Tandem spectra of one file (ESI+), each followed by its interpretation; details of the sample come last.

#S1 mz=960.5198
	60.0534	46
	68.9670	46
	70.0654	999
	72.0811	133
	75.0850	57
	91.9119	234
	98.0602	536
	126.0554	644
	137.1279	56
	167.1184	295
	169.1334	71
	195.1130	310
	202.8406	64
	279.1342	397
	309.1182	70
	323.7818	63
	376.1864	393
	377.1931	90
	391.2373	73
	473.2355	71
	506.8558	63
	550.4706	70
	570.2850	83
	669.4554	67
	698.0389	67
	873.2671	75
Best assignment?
Best ion formula, uncertain: C49H70N9O11+. tR 2.8 min.
Assigned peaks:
- 550.4706: C31H60N5O3+
- 391.2373: C25H31N2O2+
- 376.1864: C19H26N3O5+
- 309.1182: C12H21O9+
- 279.1342: C14H19N2O4+
- 195.1130: C10H15N2O2+
- 169.1334: C9H17N2O+
- 167.1184: C9H15N2O+
- 126.0554: C6H8NO2+
- 98.0602: C5H8NO+
- 72.0811: C4H10N+
- 70.0654: C4H8N+

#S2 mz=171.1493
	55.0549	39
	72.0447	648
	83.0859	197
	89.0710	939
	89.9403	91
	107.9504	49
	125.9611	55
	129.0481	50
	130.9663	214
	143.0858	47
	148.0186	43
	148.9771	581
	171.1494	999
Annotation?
Tentatively 3-Cyclohexyl-1,1-dimethylurea, CN(C)C(=O)NC1CCCCC1 (C9H18N2O, [M+H]+). tR 2.8 min.
Candidates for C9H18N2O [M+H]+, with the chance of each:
- 3-Cyclohexyl-1,1-dimethylurea, CN(C)C(=O)NC1CCCCC1 59%
- something else 41%
Assigned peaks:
- 171.1494: C9H19N2O+ (precursor)
- 89.0710: C3H9N2O+ (C6H10 lost)
- 83.0859: C6H11+ (C3H8N2O lost)
- 72.0447: C3H6NO+ (C6H13N lost)
- 55.0549: C4H7+ (C5H12N2O lost)

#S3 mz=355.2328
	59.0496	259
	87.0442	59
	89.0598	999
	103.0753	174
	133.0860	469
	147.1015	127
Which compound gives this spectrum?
[M+H]+ of C16H34O8; a weak lead is COCCOCCOCCOCCOCCOCCOCCCO or something close to it. tR 2.8 min.
Candidates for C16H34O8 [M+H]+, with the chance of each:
- COCCOCCOCCOCCOCCOCCOCCOC 23%
- COCCOCCOCCOCCOCCOCCOCCCO 5%
- something else 72%
Assigned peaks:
- 147.1015: C7H15O3+
- 133.0860: C6H13O3+
- 103.0753: C5H11O2+
- 89.0598: C4H9O2+
- 87.0442: C4H7O2+
- 59.0496: C3H7O+

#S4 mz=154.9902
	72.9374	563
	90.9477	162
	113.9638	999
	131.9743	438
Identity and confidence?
Reads as inorganic or metal-containing ion. tR 2.8 min.

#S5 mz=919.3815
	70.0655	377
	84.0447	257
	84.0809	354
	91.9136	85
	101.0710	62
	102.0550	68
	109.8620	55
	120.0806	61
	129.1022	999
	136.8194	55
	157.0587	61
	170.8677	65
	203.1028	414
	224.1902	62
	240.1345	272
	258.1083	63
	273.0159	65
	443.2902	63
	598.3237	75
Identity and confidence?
Low-mass fragments fit 129.1022 C6H13N2O+, 120.0806 C8H10N+, 102.0550 C4H8NO2+, 101.0710 C4H9N2O+, 84.0809 C5H10N+, 84.0447 C4H6NO+, 70.0655 C4H8N+. Formula: undetermined. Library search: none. tR 2.9 min.

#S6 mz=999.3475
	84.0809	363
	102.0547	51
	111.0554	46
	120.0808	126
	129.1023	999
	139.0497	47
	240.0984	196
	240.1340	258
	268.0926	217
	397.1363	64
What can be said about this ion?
Low-mass fragments fit 129.1023 C6H13N2O+, 120.0808 C8H10N+, 102.0547 C4H8NO2+, 84.0809 C5H10N+. Formula: undetermined. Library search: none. tR 2.9 min.

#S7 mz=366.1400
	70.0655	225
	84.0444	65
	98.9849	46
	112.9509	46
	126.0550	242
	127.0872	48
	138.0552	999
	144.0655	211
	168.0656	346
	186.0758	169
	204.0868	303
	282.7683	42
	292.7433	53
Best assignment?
[M+H-H2O]+ of C14H25NO11; a weak lead is Gal.beta.1-4GlcNAc, CC(=O)NC1C(O)OC(CO)C(OC2OC(CO)C(O)C(O)C2O)C1O or something close to it. Class: Organooxygen compounds. tR 3.0 min.
Candidates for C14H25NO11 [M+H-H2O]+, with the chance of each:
- Gal.beta.1-4GlcNAc, CC(=O)NC1C(O)OC(CO)C(OC2OC(CO)C(O)C(O)C2O)C1O 64%
- Glycan Lacto-N-biose, CC(=O)NC1C(O)OC(CO)C(O)C1OC1OC(CO)C(O)C(O)C1O 6%
- something else 30%
Assigned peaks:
- 204.0868: C8H14NO5+ (C6H10O5 lost)
- 186.0758: C8H12NO4+ (C6H12O6 lost)
- 168.0656: C8H10NO3+ (C6H14O7 lost)
- 144.0655: C6H10NO3+
- 138.0552: C7H8NO2+
- 126.0550: C6H8NO2+
- 84.0444: C4H6NO+
- 70.0655: C4H8N+

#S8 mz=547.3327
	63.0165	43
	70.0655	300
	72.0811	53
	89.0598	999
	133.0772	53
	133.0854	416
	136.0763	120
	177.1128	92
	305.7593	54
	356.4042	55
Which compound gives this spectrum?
Low-mass fragments fit 136.0763 C8H10NO+, 89.0598 C4H9O2+, 72.0811 C4H10N+, 70.0655 C4H8N+. Formula: undetermined. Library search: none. tR 3.0 min.

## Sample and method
Source: Homo sapiens
Instrument: Q Exactive
Study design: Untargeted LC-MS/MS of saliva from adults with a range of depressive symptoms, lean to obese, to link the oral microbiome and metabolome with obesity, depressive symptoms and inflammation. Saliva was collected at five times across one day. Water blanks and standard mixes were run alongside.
This injection: extract: 80% methanol; time: 10:00 h; material: saliva
Project: SEED - Saliva Dataset
